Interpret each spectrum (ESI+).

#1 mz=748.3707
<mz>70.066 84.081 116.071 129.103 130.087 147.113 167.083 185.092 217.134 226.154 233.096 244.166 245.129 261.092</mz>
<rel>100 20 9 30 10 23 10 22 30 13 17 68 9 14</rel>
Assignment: [M+H]+ of C35H53N7O9S; probably CSCCC(NC(=O)C(N)CCC(=O)O)C(=O)N1CCCC1C(=O)NC(Cc1ccccc1)C(=O)N1CCCC1C(=O)NC(CCCCN)C(=O)O or a near isomer. (p = 0.78). Retention time: 111 s.
Possible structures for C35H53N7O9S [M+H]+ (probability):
  CSCCC(NC(=O)C(N)CCC(=O)O)C(=O)N1CCCC1C(=O)NC(Cc1ccccc1)C(=O)N1CCCC1C(=O)NC(CCCCN)C(=O)O 0.78
  other 0.22
Peak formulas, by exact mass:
  245.129 C14H17N2O2+
  244.166 C11H22N3O3+
  226.154 C9H18N6O+•
  217.134 C13H17N2O+
  185.092 C8H13N2O3+
  167.083 C8H11N2O2+
  147.113 C6H15N2O2+
  130.087 C6H12NO2+
  129.103 C6H13N2O+
  116.071 C5H10NO2+
  84.081 C5H10N+
  70.066 C4H8N+

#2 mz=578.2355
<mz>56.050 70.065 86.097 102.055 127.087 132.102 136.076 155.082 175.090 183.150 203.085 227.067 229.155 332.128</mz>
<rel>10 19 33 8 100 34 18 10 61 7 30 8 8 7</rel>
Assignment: Small ions: 155.082 C7H11N2O2+, 136.076 C8H10NO+, 132.102 C6H14NO2+, 127.087 C6H11N2O+, 102.055 C4H8NO2+, 86.097 C5H12N+, 70.065 C4H8N+, 56.050 C3H6N+. Often a marker: 136.076 (tyrosine immonium), 86.097 (leucine or isoleucine immonium), 70.065 (proline immonium); isomers are possible. Formula: undetermined. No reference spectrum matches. Retention time: 116 s.

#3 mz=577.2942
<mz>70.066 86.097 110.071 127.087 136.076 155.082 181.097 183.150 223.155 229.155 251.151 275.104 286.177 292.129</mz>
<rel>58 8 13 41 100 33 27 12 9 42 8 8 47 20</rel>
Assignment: Small ions: 155.082 C7H11N2O2+, 136.076 C8H10NO+, 127.087 C6H11N2O+, 110.071 C5H8N3+, 86.097 C5H12N+, 70.066 C4H8N+. Often a marker: 136.076 (tyrosine immonium), 70.066 (proline immonium); isomers are possible. Formula: undetermined. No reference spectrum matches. Retention time: 118 s.

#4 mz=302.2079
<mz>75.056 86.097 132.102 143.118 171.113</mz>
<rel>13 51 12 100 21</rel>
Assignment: Tentatively Gly-Leu-Ile, CCC(C)C(NC(=O)C(CC(C)C)NC(=O)CN)C(=O)O or a related isomer (C14H27N3O4, [M+H]+). (p = 0.50). Retention time: 159 s.
Possible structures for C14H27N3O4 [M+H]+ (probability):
  Gly-Ile-Ile, CCC(C)C(NC(=O)C(NC(=O)CN)C(C)CC)C(=O)O 0.17
  Gly-Leu-Ile, CCC(C)C(NC(=O)C(CC(C)C)NC(=O)CN)C(=O)O 0.05
  Gly-Ile-Leu, CCC(C)C(NC(=O)CN)C(=O)NC(CC(C)C)C(=O)O 0.04
  other 0.74
Peak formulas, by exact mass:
  171.113 C8H15N2O2+
  143.118 C7H15N2O+
  132.102 C6H14NO2+
  86.097 C5H12N+
  75.056 C2H7N2O+

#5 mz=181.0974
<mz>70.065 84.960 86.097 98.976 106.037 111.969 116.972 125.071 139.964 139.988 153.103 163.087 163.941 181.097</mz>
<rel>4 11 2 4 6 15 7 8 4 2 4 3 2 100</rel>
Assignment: Ion formula probably C9H13N2O2+. Possibly formed in the source. Retention time: 163 s.

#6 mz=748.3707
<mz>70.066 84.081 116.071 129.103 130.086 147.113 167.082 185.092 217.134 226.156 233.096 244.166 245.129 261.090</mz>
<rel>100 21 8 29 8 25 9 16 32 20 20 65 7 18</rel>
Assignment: [M+H]+ of C35H53N7O9S; probably CSCCC(NC(=O)C(N)CCC(=O)O)C(=O)N1CCCC1C(=O)NC(Cc1ccccc1)C(=O)N1CCCC1C(=O)NC(CCCCN)C(=O)O or a near isomer. (p = 0.78). Retention time: 178 s.
Possible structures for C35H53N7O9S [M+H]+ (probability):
  CSCCC(NC(=O)C(N)CCC(=O)O)C(=O)N1CCCC1C(=O)NC(Cc1ccccc1)C(=O)N1CCCC1C(=O)NC(CCCCN)C(=O)O 0.78
  other 0.22
Peak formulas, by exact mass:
  245.129 C14H17N2O2+
  244.166 C11H22N3O3+
  226.156 C11H20N3O2+
  217.134 C13H17N2O+
  185.092 C8H13N2O3+
  167.082 C8H11N2O2+
  147.113 C6H15N2O2+
  130.086 C6H12NO2+
  129.103 C6H13N2O+
  116.071 C5H10NO2+
  84.081 C5H10N+
  70.066 C4H8N+

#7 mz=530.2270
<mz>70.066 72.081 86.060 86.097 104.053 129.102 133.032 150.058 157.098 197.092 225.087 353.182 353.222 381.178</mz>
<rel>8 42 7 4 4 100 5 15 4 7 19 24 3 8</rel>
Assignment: Small ions: 129.102 C6H13N2O+, 86.060 C4H8NO+, 72.081 C4H10N+, 70.066 C4H8N+. Formula: undetermined. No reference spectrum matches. Retention time: 178 s.

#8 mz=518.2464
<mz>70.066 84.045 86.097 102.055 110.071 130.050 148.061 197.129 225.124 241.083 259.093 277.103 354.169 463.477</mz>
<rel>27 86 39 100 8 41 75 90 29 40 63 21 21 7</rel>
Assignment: Ion C21H36N5O10+, likely [M+NH4]+ of C21H32N4O10; structure open. (p = 0.89). Retention time: 188 s.
Possible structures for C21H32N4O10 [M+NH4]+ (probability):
  CC(C)CC(NC(=O)C1CCC(=O)N1)C(=O)NC(CCC(=O)O)C(=O)NC(CCC(=O)O)C(=O)O (in silico) 0.13
  CCC(C)C(NC(=O)C1CCC(=O)N1)C(=O)NC(CCC(=O)O)C(=O)NC(CCC(=O)O)C(=O)O (in silico) 0.07
  other 0.80
Peak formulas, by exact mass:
  277.103 C10H17N2O7+
  259.093 C10H15N2O6+
  241.083 C10H13N2O5+
  225.124 C11H17N2O3+
  197.129 C10H17N2O2+
  148.061 C5H10NO4+
  130.050 C5H8NO3+
  110.071 C5H8N3+
  102.055 C4H8NO2+
  86.097 C5H12N+
  84.045 C4H6NO+
  70.066 C4H8N+

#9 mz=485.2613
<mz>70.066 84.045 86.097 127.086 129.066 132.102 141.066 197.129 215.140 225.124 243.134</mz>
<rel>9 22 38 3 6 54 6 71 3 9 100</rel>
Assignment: Ion formula probably C22H37N4O8+. Class: Carboxylic acids and derivatives. (p = 0.90). Retention time: 201 s.
Peak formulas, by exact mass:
  243.134 C11H19N2O4+
  225.124 C11H17N2O3+
  197.129 C10H17N2O2+
  141.066 C6H9N2O2+
  132.102 C6H14NO2+
  129.066 C5H9N2O2+
  86.097 C5H12N+
  84.045 C4H6NO+
  70.066 C4H8N+

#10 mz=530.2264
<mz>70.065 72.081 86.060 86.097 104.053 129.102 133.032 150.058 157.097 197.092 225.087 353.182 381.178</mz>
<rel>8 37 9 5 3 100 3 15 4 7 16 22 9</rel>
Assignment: Small ions: 129.102 C6H13N2O+, 86.097 C5H12N+, 86.060 C4H8NO+, 72.081 C4H10N+, 70.065 C4H8N+. Formula: undetermined. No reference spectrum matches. Retention time: 216 s.

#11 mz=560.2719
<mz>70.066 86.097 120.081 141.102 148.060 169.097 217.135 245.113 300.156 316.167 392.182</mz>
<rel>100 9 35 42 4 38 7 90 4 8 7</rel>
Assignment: [M+H]+ of C27H37N5O8; probably CC(N)C(=O)N1CCCC1C(=O)NC(Cc1ccccc1)C(=O)N1CCCC1C(=O)NC(CCC(=O)O)C(=O)O or a near isomer. Class: Polypeptides. (p = 0.77). Retention time: 223 s.
Possible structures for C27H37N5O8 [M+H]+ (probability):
  CC(N)C(=O)N1CCCC1C(=O)NC(Cc1ccccc1)C(=O)N1CCCC1C(=O)NC(CCC(=O)O)C(=O)O 0.77
  other 0.23
Peak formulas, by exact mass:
  392.182 C19H26N3O6+
  245.113 C10H17N2O5+
  217.135 C13H17N2O+
  169.097 C8H13N2O2+
  148.060 C5H10NO4+
  141.102 C7H13N2O+
  120.081 C8H10N+
  86.097 C5H12N+
  70.066 C4H8N+

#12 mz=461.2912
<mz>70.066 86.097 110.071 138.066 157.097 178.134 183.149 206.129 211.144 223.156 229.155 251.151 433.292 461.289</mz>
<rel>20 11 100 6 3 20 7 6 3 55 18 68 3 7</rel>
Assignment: Small ions: 138.066 C6H8N3O+, 110.071 C5H8N3+, 86.097 C5H12N+, 70.066 C4H8N+. Often a marker: 110.071 (histidine immonium), 70.066 (proline immonium); isomers are possible. Formula: undetermined. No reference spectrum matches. Retention time: 223 s.

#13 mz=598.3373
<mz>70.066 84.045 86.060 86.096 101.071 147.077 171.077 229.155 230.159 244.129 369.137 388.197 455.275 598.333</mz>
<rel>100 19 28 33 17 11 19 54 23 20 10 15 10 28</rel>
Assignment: Small ions: 171.077 C7H11N2O3+, 147.077 C5H11N2O3+, 101.071 C4H9N2O+, 86.096 C5H12N+, 86.060 C4H8NO+, 84.045 C4H6NO+, 70.066 C4H8N+. Often a marker: 86.096 (leucine or isoleucine immonium), 84.045 (glutamate or glutamine fragment), 70.066 (proline immonium); isomers are possible. Formula: undetermined. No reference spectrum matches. Retention time: 234 s.

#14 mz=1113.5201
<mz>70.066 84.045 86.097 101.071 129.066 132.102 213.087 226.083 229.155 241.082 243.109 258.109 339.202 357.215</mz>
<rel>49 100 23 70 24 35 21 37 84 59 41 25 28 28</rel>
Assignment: Small ions: 132.102 C6H14NO2+, 129.066 C5H9N2O2+, 101.071 C4H9N2O+, 86.097 C5H12N+, 84.045 C4H6NO+, 70.066 C4H8N+. Often a marker: 86.097 (leucine or isoleucine immonium), 84.045 (glutamate or glutamine fragment), 70.066 (proline immonium); isomers are possible. Formula: undetermined. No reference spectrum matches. Retention time: 244 s.

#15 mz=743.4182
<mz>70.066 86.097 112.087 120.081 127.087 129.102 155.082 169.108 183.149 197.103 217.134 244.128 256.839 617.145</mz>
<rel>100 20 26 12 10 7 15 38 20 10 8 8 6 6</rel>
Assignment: Small ions: 169.108 C7H13N4O+, 155.082 C7H11N2O2+, 129.102 C6H13N2O+, 127.087 C6H11N2O+, 120.081 C8H10N+, 112.087 C5H10N3+, 86.097 C5H12N+, 70.066 C4H8N+. Often a marker: 86.097 (leucine or isoleucine immonium), 70.066 (proline immonium); isomers are possible. Formula: undetermined. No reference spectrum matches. Retention time: 269 s.

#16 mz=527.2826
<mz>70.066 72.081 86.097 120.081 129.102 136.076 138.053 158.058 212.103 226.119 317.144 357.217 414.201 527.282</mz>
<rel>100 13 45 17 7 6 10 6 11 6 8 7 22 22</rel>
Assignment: Ion formula probably C26H40N4NaO6+. This ion alone may not settle the call. (p = 0.69). Retention time: 289 s.
Peak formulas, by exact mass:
  527.282 C26H40N4NaO6+ (precursor)
  414.201 C20H29N3NaO5+
  357.217 C21H29N2O3+
  317.144 C10H22N4NaO6+
  226.119 C10H16N3O3+
  212.103 C9H14N3O3+
  158.058 C8H9NNaO+
  138.053 C5H9NNaO2+
  136.076 C8H10NO+
  129.102 C6H13N2O+
  120.081 C8H10N+
  86.097 C5H12N+
  72.081 C4H10N+
  70.066 C4H8N+

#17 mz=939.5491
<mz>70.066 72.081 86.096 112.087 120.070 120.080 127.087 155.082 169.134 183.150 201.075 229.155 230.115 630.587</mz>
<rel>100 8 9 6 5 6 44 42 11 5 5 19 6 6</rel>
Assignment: Small ions: 169.134 C9H17N2O+, 155.082 C7H11N2O2+, 127.087 C6H11N2O+, 112.087 C5H10N3+, 86.096 C5H12N+, 72.081 C4H10N+, 70.066 C4H8N+. Often a marker: 70.066 (proline immonium); isomers are possible. Formula: undetermined. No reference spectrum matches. Retention time: 309 s.

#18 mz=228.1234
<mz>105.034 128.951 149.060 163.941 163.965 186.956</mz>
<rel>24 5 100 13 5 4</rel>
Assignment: [M+NH4]+ of C11H14O4, probably 2-(2-Hydroxyethoxy)ethyl benzoate, O=C(OCCOCCO)c1ccccc1. Class: Benzene and substituted derivatives. (p = 0.76). Retention time: 368 s.
Possible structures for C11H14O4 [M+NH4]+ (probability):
  2-(2-Hydroxyethoxy)ethyl benzoate, O=C(OCCOCCO)c1ccccc1 0.76
  other 0.24
Peak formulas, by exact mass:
  149.060 C9H9O2+ (C2H9NO2 lost)
  105.034 C7H5O+ benzoyl

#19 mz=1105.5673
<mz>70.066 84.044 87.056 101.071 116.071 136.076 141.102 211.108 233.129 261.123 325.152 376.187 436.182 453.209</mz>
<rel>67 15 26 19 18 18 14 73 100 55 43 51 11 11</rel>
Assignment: Small ions: 141.102 C7H13N2O+, 136.076 C8H10NO+, 116.071 C5H10NO2+, 101.071 C4H9N2O+, 87.056 C3H7N2O+, 84.044 C4H6NO+, 70.066 C4H8N+. Often a marker: 136.076 (tyrosine immonium), 70.066 (proline immonium); isomers are possible. Formula: undetermined. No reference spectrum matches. Retention time: 436 s.

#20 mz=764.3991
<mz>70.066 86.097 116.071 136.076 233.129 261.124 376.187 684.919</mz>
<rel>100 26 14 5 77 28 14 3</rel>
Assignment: Ion C39H54N7O9+, likely [M+H]+ of C39H53N7O9; structure open. (p = 0.74). Retention time: 445 s.
Peak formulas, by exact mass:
  261.124 C14H17N2O3+
  233.129 C13H17N2O2+
  136.076 C8H10NO+
  116.071 C5H10NO2+
  86.097 C5H12N+
  70.066 C4H8N+

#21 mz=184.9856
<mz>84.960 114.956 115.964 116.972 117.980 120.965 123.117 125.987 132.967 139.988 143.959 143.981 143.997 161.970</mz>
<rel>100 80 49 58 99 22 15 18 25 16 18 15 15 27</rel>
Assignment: Likely inorganic or metal-containing ion. (p = 0.80). Retention time: 448 s.

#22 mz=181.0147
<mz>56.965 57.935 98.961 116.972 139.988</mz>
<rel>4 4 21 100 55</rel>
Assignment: Likely inorganic or metal-containing ion. (p = 0.80). Retention time: 537 s.

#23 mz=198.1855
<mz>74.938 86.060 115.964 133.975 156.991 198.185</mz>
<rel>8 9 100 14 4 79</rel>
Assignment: Ion formula probably C12H24NO+. Some main peaks are unassigned, so the spectrum may be mixed. Retention time: 613 s.

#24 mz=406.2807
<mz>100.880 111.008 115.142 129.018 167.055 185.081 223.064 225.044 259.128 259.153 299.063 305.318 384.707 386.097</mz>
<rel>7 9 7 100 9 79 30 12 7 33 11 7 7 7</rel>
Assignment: Small ions: 129.018 C5H5O4+, 111.008 C5H3O3+. Formula: undetermined. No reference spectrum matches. Retention time: 675 s.

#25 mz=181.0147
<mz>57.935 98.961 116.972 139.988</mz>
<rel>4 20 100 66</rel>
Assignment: Likely inorganic or metal-containing ion. (p = 0.80). Retention time: 690 s.

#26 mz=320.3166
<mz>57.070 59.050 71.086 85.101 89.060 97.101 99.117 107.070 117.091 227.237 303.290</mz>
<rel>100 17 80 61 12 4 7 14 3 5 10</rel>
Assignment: Ion C18H42NO3+, likely [M+NH4]+ of C18H38O3; structure open. Class: Organooxygen compounds. (p = 0.86). Retention time: 720 s.
Possible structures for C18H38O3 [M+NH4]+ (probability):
  1-(1-dodecoxypropan-2-yloxy)propan-2-ol, CCCCCCCCCCCCOCC(C)OCC(C)O 0.24
  other 0.76
Peak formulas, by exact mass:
  303.290 C18H39O3+ (NH3 lost)
  227.237 C15H31O+ (C3H11NO2 lost)
  107.070 C4H11O3+
  99.117 C7H15+
  97.101 C7H13+
  85.101 C6H13+
  71.086 C5H11+
  59.050 C3H7O+
  57.070 C4H9+

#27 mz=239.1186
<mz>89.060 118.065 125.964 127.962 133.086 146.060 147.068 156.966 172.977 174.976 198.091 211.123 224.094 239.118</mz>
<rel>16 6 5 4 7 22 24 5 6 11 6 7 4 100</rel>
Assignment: Ion formula probably C15H15N2O+. The call may need more than this one scan. (p = 0.84). Retention time: 840 s.
Peak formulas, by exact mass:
  239.118 C15H15N2O+ (precursor)
  224.094 C14H12N2O+•
  211.123 C14H15N2+ (CO lost)
  198.091 C13H12NO+ (C2H3N lost)
  147.068 C9H9NO+•
  146.060 C9H8NO+ (C6H7N lost)
  118.065 C8H8N+

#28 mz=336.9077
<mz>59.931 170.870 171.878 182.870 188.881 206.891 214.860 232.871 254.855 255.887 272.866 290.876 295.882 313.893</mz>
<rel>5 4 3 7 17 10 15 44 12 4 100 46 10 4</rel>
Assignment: Likely inorganic or metal-containing ion. (p = 0.80). Retention time: 841 s.

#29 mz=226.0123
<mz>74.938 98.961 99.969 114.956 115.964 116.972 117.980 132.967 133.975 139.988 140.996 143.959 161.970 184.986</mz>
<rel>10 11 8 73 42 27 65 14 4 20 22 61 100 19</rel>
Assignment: Likely inorganic or metal-containing ion. (p = 0.80). Retention time: 841 s.

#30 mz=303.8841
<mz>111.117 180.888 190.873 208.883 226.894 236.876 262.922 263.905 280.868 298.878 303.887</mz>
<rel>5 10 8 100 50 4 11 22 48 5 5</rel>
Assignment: Likely inorganic or metal-containing ion. (p = 0.80). Retention time: 885 s.

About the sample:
Sample origin: Bacteroides thetaiotaomicron
MS platform: Q Exactive
Preparation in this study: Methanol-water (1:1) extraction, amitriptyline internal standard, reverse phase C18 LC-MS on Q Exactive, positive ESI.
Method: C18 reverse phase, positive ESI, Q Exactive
Dose: 10 uL
Extract: methanol-water (1:1)
Material: culture supernatant
Treatment: none (BHI only)
Medium: diluted BHI
Time: 0 h
Setting: anaerobic
Strain: VPI-5482
Title: Bacteroides thetaiotaomicron
Accession: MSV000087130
